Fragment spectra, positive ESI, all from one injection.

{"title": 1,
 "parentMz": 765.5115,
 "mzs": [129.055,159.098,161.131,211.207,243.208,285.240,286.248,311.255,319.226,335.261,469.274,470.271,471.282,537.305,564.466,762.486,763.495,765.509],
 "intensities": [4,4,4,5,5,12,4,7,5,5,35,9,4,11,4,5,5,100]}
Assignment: Fragments with one fitting formula: 161.131 C12H17+, 129.055 C6H9O3+. No formula scored well. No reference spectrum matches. Observed at 9.1 min.

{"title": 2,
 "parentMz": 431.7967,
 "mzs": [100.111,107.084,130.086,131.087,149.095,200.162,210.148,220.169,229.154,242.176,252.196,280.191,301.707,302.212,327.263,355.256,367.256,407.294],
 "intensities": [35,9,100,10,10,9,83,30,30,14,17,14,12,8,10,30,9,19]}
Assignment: Fragments with one fitting formula: 130.086 C6H12NO2+, 100.111 C6H14N+. No formula scored well. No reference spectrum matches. Observed at 6.5 min.

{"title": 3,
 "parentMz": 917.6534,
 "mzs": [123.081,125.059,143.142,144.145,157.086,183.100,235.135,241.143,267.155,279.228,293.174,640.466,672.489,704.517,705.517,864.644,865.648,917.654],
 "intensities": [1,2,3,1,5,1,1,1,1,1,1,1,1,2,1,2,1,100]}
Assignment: Fragments with one fitting formula: 157.086 C8H13O3+. No formula scored well. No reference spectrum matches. Observed at 8.8 min.

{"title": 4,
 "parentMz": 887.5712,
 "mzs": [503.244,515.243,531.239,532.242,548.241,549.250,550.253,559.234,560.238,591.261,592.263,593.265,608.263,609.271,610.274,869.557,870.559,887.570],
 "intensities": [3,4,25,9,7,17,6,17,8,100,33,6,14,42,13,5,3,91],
 "ion": ["","","C33H31N4O3+","","C35H34NO5+","C33H33N4O4+","","C34H31N4O4+","","C35H35N4O5+","","","C35H36N4O6+•","C35H37N4O6+","","C55H73N4O5+ (loss of H2O)","","precursor"]}
Assignment: Tentative composition C55H75N4O6+. This scan alone may not settle the call. Observed at 11.9 min.
Candidates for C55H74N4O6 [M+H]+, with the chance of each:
Bacteriochlorophyll B, CC=C1c2cc3[nH]c4c(c3C)C(=O)C(C(=O)OC)c4c3nc(cc4[nH]c(cc(n2)C1C)c(C(C)=O)c4C)C(C)C3CCC(=O)OCC=C(C)CCCC(C)CCCC(C)CCCC(C)C (20%)
other (80%)

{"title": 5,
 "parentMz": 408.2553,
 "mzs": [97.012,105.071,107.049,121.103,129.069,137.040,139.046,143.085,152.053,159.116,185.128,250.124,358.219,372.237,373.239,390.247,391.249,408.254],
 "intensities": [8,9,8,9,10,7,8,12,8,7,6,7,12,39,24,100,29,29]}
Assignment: Fragments with one fitting formula: 159.116 C12H15+, 143.085 C11H11+, 129.069 C10H9+, 107.049 C7H7O+. No formula scored well. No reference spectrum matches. Observed at 2.9 min.

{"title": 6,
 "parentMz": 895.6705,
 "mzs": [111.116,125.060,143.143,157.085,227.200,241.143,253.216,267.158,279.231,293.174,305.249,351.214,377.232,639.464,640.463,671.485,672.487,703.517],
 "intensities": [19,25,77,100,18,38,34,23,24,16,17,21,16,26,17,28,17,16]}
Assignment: Fragments with one fitting formula: 157.085 C8H13O3+, 143.143 C9H19O+, 125.060 C7H9O2+, 111.116 C8H15+. No formula scored well. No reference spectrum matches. Observed at 8.8 min.

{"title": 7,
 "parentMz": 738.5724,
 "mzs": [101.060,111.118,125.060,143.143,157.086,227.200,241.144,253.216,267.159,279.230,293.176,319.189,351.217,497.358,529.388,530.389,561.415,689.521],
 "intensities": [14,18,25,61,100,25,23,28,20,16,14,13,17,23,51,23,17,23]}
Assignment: Fragments with one fitting formula: 157.086 C8H13O3+, 143.143 C9H19O+. No formula scored well. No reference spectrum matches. Observed at 8.3 min.

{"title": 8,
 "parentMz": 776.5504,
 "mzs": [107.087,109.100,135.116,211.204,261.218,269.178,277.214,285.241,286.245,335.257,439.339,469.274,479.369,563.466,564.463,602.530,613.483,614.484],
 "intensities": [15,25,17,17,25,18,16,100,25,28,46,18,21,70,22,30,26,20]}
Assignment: Fragments with one fitting formula: 135.116 C10H15+, 109.100 C8H13+. No formula scored well. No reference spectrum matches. Observed at 9.0 min.

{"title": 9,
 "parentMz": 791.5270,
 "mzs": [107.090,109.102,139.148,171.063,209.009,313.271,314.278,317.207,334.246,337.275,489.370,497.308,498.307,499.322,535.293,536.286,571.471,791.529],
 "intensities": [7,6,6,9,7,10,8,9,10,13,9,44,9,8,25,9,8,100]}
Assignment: Fragments with one fitting formula: 139.148 C10H19+, 109.102 C8H13+. No formula scored well. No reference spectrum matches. Observed at 9.4 min.

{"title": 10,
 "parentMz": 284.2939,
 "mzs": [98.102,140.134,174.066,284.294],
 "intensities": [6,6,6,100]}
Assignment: Tentative composition C18H38NO+. Observed at 9.5 min.

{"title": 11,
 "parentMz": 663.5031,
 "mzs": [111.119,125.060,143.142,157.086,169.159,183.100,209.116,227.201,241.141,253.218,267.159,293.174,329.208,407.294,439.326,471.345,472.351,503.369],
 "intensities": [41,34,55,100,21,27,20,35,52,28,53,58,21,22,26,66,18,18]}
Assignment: Fragments with one fitting formula: 169.159 C11H21O+, 157.086 C8H13O3+, 125.060 C7H9O2+. No formula scored well. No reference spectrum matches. Observed at 8.1 min.

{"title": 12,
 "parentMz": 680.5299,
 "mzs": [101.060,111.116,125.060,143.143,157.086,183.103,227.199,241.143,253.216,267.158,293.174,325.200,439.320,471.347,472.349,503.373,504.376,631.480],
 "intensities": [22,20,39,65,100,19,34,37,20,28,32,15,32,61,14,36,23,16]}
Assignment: Fragments with one fitting formula: 157.086 C8H13O3+, 143.143 C9H19O+, 125.060 C7H9O2+, 111.116 C8H15+, 101.060 C5H9O2+. No formula scored well. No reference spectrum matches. Observed at 8.2 min.

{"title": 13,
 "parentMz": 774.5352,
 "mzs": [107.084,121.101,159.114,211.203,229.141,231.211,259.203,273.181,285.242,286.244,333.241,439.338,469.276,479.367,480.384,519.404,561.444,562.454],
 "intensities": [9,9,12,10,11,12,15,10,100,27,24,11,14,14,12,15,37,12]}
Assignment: Fragments with one fitting formula: 121.101 C9H13+. No formula scored well. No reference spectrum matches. Observed at 8.7 min.

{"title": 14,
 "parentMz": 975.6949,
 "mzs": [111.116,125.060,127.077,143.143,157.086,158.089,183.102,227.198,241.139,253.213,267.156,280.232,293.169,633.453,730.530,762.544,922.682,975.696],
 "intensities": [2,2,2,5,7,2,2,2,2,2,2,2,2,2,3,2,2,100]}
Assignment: Fragments with one fitting formula: 143.143 C9H19O+, 125.060 C7H9O2+, 111.116 C8H15+. No formula scored well. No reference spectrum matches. Observed at 8.9 min.

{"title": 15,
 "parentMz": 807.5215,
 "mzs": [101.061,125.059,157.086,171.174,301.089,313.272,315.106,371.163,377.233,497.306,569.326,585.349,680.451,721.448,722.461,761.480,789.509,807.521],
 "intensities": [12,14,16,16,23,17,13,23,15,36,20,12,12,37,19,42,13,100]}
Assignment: Losses from the precursor: H2O to 789.509, C2H6O to 761.480. Fragments with one fitting formula: 171.174 C11H23O+. No formula scored well. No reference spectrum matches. Observed at 9.4 min.

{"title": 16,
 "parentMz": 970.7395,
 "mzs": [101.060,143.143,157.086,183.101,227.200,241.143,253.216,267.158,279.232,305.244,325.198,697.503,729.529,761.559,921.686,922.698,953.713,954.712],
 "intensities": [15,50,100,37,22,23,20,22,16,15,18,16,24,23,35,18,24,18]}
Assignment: Losses from the precursor: NH3 to 953.713. Fragments with one fitting formula: 157.086 C8H13O3+, 143.143 C9H19O+. No formula scored well. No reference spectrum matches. Observed at 8.9 min.

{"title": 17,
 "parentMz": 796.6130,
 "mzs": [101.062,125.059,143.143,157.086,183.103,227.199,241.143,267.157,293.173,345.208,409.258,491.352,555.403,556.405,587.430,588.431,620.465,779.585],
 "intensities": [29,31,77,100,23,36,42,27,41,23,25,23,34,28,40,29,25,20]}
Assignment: Losses from the precursor: NH3 to 779.585. Fragments with one fitting formula: 157.086 C8H13O3+, 143.143 C9H19O+, 125.059 C7H9O2+. No formula scored well. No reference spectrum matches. Observed at 8.5 min.

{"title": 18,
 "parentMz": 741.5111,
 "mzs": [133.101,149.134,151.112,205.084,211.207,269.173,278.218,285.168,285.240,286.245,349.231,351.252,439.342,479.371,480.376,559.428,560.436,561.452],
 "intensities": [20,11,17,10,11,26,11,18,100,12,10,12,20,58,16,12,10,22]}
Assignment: Fragments with one fitting formula: 133.101 C10H13+. No formula scored well. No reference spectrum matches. Observed at 9.0 min.

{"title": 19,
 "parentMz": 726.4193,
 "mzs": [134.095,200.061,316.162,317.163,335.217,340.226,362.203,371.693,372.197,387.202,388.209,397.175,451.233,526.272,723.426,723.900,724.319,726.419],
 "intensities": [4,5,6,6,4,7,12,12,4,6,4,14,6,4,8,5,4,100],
 "ion": ["","","","","","C22H30NO2+","","","","","","","","C37H36NO2+","","","","precursor"]}
Assignment: [M+Na]+ of C40H57N5O6; a weak lead is Carmabin A, C#CCCCCC(C)CC(C)C(=O)N(C)C(Cc1ccccc1)C(=O)NC(C)C(=O)N(C)C(C)C(=O)N(C)C(Cc1ccc(OC)cc1)C(N)=O or something close to it. This scan alone may not settle the call. Observed at 5.0 min.
Candidates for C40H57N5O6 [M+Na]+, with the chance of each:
Carmabin A, C#CCCCCC(C)CC(C)C(=O)N(C)C(Cc1ccccc1)C(=O)NC(C)C(=O)N(C)C(C)C(=O)N(C)C(Cc1ccc(OC)cc1)C(N)=O (51%)
other (49%)

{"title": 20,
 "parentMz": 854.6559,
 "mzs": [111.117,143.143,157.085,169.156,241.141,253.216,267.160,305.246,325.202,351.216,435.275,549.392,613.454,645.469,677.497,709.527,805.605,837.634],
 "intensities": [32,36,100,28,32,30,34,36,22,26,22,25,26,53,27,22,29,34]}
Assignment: Fragments with one fitting formula: 143.143 C9H19O+, 111.117 C8H15+. No formula scored well. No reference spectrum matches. Observed at 8.6 min.

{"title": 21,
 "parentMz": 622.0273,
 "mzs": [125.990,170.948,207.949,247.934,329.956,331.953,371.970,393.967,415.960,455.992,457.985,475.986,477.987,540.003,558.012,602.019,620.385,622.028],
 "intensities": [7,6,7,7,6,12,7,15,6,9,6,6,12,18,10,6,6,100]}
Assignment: Losses from the precursor: HF to 602.019, CH2O2 + H2O to 558.012. No formula scored well. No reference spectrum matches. Observed at 2.1 min.

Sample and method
Source given for the study: Alcyonacea
Acquired on: maXis 4G
Preparation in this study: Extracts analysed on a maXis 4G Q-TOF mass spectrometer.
Sample metadata: method: maXis 4G, LC-MS/MS
Study: SIO coral
